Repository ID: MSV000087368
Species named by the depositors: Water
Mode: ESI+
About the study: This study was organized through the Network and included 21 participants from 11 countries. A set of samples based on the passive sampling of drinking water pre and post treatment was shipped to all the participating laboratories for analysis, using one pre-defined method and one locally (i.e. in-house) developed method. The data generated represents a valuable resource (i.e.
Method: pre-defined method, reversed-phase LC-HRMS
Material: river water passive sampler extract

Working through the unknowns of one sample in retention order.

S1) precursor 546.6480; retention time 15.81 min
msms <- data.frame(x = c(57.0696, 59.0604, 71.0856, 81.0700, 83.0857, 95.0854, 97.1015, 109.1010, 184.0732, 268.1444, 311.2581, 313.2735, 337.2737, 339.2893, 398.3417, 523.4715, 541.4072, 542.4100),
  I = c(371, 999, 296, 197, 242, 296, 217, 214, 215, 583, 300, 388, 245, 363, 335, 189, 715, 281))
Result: Low-mass fragments fit 109.1010 C8H13+, 97.1015 C7H13+, 95.0854 C7H11+, 83.0857 C6H11+, 81.0700 C6H9+, 71.0856 C5H11+, 59.0604 C2H7N2+, 57.0696 C4H9+.

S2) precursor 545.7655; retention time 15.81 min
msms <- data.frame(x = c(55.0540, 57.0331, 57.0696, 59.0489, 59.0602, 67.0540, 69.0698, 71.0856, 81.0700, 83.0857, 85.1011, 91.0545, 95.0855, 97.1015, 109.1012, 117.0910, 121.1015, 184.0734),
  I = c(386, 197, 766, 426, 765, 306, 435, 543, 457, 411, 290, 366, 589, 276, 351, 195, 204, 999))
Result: Low-mass fragments fit 121.1015 C9H13+, 117.0910 C6H13O2+, 109.1012 C8H13+, 97.1015 C7H13+, 95.0855 C7H11+, 91.0545 C7H7+, 85.1011 C6H13+, 83.0857 C6H11+, 81.0700 C6H9+, 71.0856 C5H11+, 69.0698 C5H9+, 67.0540 C5H7+, 59.0602 C2H7N2+, 59.0489 C3H7O+, 57.0696 C4H9+, 57.0331 C3H5O+, 55.0540 C4H7+.

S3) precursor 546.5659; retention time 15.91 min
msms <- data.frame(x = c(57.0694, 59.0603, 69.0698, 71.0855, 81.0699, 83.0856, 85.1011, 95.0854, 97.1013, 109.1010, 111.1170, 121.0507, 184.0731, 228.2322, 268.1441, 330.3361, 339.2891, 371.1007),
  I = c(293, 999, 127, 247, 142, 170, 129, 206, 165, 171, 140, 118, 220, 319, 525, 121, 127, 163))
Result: Low-mass fragments fit 121.0507 C5H5N4+, 111.1170 C8H15+, 109.1010 C8H13+, 97.1013 C7H13+, 95.0854 C7H11+, 85.1011 C6H13+, 83.0856 C6H11+, 81.0699 C6H9+, 71.0855 C5H11+, 69.0698 C5H9+, 59.0603 C2H7N2+.

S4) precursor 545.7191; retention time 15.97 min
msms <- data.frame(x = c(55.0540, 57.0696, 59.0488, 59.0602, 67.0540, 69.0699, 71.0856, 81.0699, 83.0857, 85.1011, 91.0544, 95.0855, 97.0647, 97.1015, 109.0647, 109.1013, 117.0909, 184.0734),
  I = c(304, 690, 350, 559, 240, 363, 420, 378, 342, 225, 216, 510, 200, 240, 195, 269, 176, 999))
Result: Low-mass fragments fit 117.0909 C6H13O2+, 109.1013 C8H13+, 109.0647 C7H9O+, 97.1015 C7H13+, 97.0647 C6H9O+, 95.0855 C7H11+, 91.0544 C7H7+, 85.1011 C6H13+, 83.0857 C6H11+, 81.0699 C6H9+, 71.0856 C5H11+, 69.0699 C5H9+, 67.0540 C5H7+, 59.0602 C2H7N2+, 59.0488 C3H7O+, 57.0696 C4H9+, 55.0540 C4H7+.

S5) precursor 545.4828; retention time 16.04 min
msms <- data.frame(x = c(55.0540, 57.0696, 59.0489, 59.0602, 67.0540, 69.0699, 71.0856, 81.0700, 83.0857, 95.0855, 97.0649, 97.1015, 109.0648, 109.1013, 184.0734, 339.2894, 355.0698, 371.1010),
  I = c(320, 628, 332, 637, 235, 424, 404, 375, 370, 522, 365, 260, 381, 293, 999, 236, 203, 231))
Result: Low-mass fragments fit 109.1013 C8H13+, 109.0648 C7H9O+, 97.1015 C7H13+, 97.0649 C6H9O+, 95.0855 C7H11+, 83.0857 C6H11+, 81.0700 C6H9+, 71.0856 C5H11+, 69.0699 C5H9+, 67.0540 C5H7+, 59.0602 C2H7N2+, 59.0489 C3H7O+, 57.0696 C4H9+, 55.0540 C4H7+.

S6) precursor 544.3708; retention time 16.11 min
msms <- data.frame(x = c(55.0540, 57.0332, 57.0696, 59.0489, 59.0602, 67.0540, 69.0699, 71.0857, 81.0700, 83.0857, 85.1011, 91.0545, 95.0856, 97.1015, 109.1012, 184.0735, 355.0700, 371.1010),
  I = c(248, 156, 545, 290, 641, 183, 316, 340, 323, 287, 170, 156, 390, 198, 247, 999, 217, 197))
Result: Low-mass fragments fit 109.1012 C8H13+, 97.1015 C7H13+, 95.0856 C7H11+, 91.0545 C7H7+, 85.1011 C6H13+, 83.0857 C6H11+, 81.0700 C6H9+, 71.0857 C5H11+, 69.0699 C5H9+, 67.0540 C5H7+, 59.0602 C2H7N2+, 59.0489 C3H7O+, 57.0696 C4H9+, 57.0332 C3H5O+, 55.0540 C4H7+.

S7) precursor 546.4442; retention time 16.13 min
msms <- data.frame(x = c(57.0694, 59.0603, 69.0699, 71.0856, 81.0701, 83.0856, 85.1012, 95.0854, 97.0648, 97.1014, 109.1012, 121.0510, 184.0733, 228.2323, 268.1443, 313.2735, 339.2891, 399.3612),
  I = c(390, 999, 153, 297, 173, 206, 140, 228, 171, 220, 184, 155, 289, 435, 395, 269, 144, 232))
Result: Low-mass fragments fit 121.0510 C5H5N4+, 109.1012 C8H13+, 97.1014 C7H13+, 97.0648 C6H9O+, 95.0854 C7H11+, 85.1012 C6H13+, 83.0856 C6H11+, 81.0701 C6H9+, 71.0856 C5H11+, 69.0699 C5H9+, 59.0603 C2H7N2+.

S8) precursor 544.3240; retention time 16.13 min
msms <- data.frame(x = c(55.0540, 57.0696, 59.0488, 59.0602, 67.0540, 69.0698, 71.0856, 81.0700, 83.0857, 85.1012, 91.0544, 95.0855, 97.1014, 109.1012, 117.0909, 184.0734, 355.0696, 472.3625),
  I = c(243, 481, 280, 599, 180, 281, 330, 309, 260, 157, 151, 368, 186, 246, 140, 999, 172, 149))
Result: Low-mass fragments fit 117.0909 C6H13O2+, 109.1012 C8H13+, 97.1014 C7H13+, 95.0855 C7H11+, 91.0544 C7H7+, 85.1012 C6H13+, 83.0857 C6H11+, 81.0700 C6H9+, 71.0856 C5H11+, 69.0698 C5H9+, 67.0540 C5H7+, 59.0602 C2H7N2+, 59.0488 C3H7O+, 57.0696 C4H9+, 55.0540 C4H7+.

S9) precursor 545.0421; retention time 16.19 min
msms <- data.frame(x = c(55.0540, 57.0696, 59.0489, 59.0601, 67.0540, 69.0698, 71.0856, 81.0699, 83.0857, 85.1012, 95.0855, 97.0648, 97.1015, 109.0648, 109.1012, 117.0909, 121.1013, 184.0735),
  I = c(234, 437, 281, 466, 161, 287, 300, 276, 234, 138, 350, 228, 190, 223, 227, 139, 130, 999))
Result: Low-mass fragments fit 121.1013 C9H13+, 117.0909 C6H13O2+, 109.1012 C8H13+, 109.0648 C7H9O+, 97.1015 C7H13+, 97.0648 C6H9O+, 95.0855 C7H11+, 85.1012 C6H13+, 83.0857 C6H11+, 81.0699 C6H9+, 71.0856 C5H11+, 69.0698 C5H9+, 67.0540 C5H7+, 59.0601 C2H7N2+, 59.0489 C3H7O+, 57.0696 C4H9+, 55.0540 C4H7+.

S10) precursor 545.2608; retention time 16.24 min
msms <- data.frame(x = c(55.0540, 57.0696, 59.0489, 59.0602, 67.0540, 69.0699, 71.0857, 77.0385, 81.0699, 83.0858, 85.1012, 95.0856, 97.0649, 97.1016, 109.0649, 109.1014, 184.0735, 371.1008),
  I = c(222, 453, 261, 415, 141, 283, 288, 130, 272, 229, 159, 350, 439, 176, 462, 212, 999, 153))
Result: Low-mass fragments fit 109.1014 C8H13+, 109.0649 C7H9O+, 97.1016 C7H13+, 97.0649 C6H9O+, 95.0856 C7H11+, 85.1012 C6H13+, 83.0858 C6H11+, 81.0699 C6H9+, 77.0385 C6H5+, 71.0857 C5H11+, 69.0699 C5H9+, 67.0540 C5H7+, 59.0602 C2H7N2+, 59.0489 C3H7O+, 57.0696 C4H9+, 55.0540 C4H7+.

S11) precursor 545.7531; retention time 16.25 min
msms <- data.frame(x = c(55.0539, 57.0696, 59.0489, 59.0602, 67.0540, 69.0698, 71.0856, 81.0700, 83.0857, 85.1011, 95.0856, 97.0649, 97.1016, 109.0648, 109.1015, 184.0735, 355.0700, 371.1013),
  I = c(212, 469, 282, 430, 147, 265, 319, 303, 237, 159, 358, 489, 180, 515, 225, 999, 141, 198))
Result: Low-mass fragments fit 109.1015 C8H13+, 109.0648 C7H9O+, 97.1016 C7H13+, 97.0649 C6H9O+, 95.0856 C7H11+, 85.1011 C6H13+, 83.0857 C6H11+, 81.0700 C6H9+, 71.0856 C5H11+, 69.0698 C5H9+, 67.0540 C5H7+, 59.0602 C2H7N2+, 59.0489 C3H7O+, 57.0696 C4H9+, 55.0539 C4H7+.

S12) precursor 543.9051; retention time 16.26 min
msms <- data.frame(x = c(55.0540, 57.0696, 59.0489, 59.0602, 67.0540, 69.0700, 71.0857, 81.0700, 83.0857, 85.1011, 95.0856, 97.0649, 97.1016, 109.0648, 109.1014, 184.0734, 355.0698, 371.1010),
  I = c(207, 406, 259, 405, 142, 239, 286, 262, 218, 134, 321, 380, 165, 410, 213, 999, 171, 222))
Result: Low-mass fragments fit 109.1014 C8H13+, 109.0648 C7H9O+, 97.1016 C7H13+, 97.0649 C6H9O+, 95.0856 C7H11+, 85.1011 C6H13+, 83.0857 C6H11+, 81.0700 C6H9+, 71.0857 C5H11+, 69.0700 C5H9+, 67.0540 C5H7+, 59.0602 C2H7N2+, 59.0489 C3H7O+, 57.0696 C4H9+, 55.0540 C4H7+.

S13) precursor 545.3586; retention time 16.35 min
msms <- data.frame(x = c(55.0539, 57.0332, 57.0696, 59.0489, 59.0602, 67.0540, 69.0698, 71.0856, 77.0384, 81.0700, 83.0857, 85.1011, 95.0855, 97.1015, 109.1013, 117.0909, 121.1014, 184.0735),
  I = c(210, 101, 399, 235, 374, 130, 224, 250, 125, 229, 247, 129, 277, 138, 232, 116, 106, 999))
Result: Low-mass fragments fit 121.1014 C9H13+, 117.0909 C6H13O2+, 109.1013 C8H13+, 97.1015 C7H13+, 95.0855 C7H11+, 85.1011 C6H13+, 83.0857 C6H11+, 81.0700 C6H9+, 77.0384 C6H5+, 71.0856 C5H11+, 69.0698 C5H9+, 67.0540 C5H7+, 59.0602 C2H7N2+, 59.0489 C3H7O+, 57.0696 C4H9+, 57.0332 C3H5O+, 55.0539 C4H7+. Ranked ion formulas (unconfirmed): C31H49N2O6+ (97% of fragment height).

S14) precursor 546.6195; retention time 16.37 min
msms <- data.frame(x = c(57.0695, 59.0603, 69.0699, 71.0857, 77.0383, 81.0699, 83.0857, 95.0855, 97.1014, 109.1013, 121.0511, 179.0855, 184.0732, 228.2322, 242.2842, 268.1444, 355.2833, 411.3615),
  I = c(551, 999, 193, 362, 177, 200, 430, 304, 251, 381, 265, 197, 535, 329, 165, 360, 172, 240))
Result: Low-mass fragments fit 121.0511 C5H5N4+, 109.1013 C8H13+, 97.1014 C7H13+, 95.0855 C7H11+, 83.0857 C6H11+, 81.0699 C6H9+, 77.0383 C6H5+, 71.0857 C5H11+, 69.0699 C5H9+, 59.0603 C2H7N2+, 57.0695 C4H9+.

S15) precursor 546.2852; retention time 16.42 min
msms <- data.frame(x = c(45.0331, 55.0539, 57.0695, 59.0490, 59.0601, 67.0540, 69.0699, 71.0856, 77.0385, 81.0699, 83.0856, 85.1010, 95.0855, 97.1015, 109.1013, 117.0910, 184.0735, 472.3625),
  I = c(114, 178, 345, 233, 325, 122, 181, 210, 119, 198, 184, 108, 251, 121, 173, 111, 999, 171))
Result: Low-mass fragments fit 117.0910 C6H13O2+, 109.1013 C8H13+, 97.1015 C7H13+, 95.0855 C7H11+, 85.1010 C6H13+, 83.0856 C6H11+, 81.0699 C6H9+, 77.0385 C6H5+, 71.0856 C5H11+, 69.0699 C5H9+, 67.0540 C5H7+, 59.0601 C2H7N2+, 59.0490 C3H7O+, 57.0695 C4H9+, 55.0539 C4H7+, 45.0331 C2H5O+.
